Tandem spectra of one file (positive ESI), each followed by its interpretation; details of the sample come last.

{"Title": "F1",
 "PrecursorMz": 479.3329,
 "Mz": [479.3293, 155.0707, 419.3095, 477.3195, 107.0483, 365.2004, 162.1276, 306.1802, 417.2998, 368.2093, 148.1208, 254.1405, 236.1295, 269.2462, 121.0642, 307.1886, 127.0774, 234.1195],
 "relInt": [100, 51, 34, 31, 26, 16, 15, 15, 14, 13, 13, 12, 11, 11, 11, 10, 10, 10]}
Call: Losses from the precursor: C2H4O2 to 419.3095. Low-mass fragments fit 162.1276 C11H16N+. No confident formula. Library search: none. Elutes at 584 s.

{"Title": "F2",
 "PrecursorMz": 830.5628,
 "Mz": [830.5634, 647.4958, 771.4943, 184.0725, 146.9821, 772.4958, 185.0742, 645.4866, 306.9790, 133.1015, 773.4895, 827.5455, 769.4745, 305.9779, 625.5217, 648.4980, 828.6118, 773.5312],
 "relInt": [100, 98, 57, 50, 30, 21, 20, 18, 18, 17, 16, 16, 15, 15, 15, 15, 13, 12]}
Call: Losses from the precursor: C3H9N to 771.4943. Ion formula probably C48H81NO8P+. This scan alone may not settle the call. (p = 0.74). Elutes at 579 s.

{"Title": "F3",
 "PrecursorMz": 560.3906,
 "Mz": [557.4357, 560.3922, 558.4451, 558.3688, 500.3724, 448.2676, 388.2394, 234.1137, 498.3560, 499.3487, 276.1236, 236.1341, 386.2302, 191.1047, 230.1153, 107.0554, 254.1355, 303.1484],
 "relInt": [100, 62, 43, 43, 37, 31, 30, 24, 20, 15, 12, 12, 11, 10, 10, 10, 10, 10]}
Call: Losses from the precursor: C2H4O2 to 500.3724. Ion formula probably C31H55NNaO6+. This scan alone may not settle the call. Elutes at 592 s.

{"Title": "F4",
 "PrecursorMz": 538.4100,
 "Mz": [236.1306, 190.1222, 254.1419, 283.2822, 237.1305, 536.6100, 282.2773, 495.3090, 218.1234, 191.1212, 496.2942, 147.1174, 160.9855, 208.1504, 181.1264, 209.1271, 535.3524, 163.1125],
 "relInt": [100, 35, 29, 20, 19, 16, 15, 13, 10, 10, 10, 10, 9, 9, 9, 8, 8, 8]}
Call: Ion formula probably C31H56NO6+. Another ion of the same compound would help confirm this. Some main peaks are unassigned, so the spectrum may be mixed. Elutes at 587 s.

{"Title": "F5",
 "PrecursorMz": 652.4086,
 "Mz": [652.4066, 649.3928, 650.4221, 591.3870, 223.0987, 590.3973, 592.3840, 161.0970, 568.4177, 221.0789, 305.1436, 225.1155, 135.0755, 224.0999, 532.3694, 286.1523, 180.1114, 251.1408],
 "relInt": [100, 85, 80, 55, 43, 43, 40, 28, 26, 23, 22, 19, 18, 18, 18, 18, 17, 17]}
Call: Losses from the precursor: C2H4O2 to 592.3840. No confident formula. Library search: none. Elutes at 580 s.

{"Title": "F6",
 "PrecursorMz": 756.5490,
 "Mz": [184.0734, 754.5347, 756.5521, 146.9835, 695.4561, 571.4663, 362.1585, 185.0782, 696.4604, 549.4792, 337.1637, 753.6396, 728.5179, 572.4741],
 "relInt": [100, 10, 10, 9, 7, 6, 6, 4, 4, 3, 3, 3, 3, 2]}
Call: Ion C42H79NO8P+, likely [M+H]+ of C42H78NO8P; structure open. (p = 0.82). Elutes at 573 s.

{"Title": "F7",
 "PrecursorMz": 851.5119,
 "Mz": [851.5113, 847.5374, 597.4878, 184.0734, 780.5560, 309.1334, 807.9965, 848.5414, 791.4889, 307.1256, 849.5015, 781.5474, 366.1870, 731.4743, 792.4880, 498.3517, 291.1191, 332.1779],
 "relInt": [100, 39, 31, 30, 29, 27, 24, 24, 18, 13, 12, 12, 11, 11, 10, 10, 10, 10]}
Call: Losses from the precursor: C2H4O2 to 791.4889. No confident formula. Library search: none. Elutes at 601 s.

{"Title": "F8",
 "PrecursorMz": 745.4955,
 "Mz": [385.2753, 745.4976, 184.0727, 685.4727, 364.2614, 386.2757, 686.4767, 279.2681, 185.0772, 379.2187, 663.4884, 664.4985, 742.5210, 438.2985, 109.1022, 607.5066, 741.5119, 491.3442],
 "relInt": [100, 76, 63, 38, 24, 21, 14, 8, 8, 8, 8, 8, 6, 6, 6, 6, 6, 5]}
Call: Losses from the precursor: C2H4O2 to 685.4727. Low-mass fragments fit 109.1022 C8H13+. No confident formula. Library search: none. Elutes at 595 s.

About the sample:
Sample origin: Homo sapiens
Instrument: maXis
Study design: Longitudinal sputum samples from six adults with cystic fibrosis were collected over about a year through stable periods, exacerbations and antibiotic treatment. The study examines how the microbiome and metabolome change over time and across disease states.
Sample metadata: clinical group: cystic fibrosis; method: Bruker maXis Impact II, C18 reversed-phase LC-MS/MS; material: sputum; extract: ethyl acetate and methanol
Study: Longitudinal CF Sputum Samples
MassIVE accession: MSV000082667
